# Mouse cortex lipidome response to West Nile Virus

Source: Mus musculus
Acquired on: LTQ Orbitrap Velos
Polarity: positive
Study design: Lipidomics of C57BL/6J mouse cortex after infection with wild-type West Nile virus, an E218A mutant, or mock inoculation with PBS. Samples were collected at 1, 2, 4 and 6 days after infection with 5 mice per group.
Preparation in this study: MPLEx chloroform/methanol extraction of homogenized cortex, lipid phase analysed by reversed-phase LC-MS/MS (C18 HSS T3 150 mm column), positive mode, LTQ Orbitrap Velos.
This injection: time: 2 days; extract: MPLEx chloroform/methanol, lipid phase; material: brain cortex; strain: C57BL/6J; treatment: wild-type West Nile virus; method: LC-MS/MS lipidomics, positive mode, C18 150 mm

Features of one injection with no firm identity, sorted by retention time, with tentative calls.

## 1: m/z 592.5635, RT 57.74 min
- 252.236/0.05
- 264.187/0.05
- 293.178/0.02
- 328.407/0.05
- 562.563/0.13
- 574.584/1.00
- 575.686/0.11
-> The ion is C38H74NO3+. A better scan would help confirm this. Much of the strong signal is not assigned to this ion.

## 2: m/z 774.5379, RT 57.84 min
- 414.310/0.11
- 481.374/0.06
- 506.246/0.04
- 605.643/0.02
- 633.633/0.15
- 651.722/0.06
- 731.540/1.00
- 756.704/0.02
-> Tentative composition C43H78NNaO7P+. A better scan would help confirm this.

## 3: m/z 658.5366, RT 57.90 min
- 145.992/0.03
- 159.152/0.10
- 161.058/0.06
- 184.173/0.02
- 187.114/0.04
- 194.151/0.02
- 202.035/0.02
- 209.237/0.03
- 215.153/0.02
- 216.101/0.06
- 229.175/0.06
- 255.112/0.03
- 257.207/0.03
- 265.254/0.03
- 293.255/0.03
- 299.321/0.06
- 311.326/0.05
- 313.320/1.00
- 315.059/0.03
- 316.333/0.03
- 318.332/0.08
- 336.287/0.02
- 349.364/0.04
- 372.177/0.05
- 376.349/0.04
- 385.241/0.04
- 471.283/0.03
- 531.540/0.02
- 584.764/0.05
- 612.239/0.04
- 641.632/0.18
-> The ion is C41H72NO5+. A better scan would help confirm this. Much of the strong signal is not assigned to this ion.

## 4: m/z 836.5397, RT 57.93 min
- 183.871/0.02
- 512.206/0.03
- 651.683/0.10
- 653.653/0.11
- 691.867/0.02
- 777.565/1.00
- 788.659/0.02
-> Tentative composition C46H79NO10P+. A better scan would help confirm this. Much of the strong signal is not assigned to this ion.

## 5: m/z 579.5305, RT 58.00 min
- 95.085/1.00 <C7H11+>
- 97.101/0.39 <C7H13+>
- 109.101/0.67 <C8H13+>
- 111.117/0.16 <C8H15+>
- 123.117/0.37 <C9H15+>
- 125.132/0.05 <C9H17+>
- 137.132/0.17 <C10H17+>
- 151.148/0.06 <C11H19+>
- 165.163/0.04
- 221.226/0.03
- 239.236/0.15 <C16H31O+>
- 249.257/0.03
- 267.267/0.10 <C18H35O+>
- 579.533/0.77 <C37H71O4+ (precursor)>
-> Tentative composition C37H71O4+.

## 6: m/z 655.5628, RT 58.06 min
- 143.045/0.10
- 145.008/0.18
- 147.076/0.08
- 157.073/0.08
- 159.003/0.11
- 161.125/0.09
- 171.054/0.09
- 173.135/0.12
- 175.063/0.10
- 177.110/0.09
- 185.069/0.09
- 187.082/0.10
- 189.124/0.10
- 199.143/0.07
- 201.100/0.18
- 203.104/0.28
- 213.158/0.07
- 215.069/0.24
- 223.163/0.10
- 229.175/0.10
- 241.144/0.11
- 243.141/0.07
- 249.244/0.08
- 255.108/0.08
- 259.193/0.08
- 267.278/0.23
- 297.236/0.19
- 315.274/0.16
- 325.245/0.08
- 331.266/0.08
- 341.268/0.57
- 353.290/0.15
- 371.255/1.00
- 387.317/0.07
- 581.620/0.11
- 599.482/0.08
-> The ion is C43H75O4+. A better scan would help confirm this.

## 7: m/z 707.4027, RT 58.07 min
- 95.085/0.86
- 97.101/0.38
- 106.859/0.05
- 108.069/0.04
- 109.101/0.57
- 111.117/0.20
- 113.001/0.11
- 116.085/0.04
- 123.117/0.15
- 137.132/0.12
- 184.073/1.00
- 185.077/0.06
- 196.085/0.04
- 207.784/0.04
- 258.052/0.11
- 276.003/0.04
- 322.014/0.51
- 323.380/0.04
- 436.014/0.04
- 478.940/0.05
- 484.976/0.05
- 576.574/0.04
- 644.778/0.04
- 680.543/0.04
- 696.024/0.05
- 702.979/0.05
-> Small ions: 137.132 C10H17+, 123.117 C9H15+, 111.117 C8H15+, 109.101 C8H13+, 97.101 C7H13+, 95.085 C7H11+.

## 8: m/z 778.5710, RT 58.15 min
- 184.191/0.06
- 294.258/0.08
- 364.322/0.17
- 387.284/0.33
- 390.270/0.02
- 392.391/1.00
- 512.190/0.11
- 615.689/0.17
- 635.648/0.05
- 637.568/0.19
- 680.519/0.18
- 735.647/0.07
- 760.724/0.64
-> Tentative composition C45H81NO7P+.
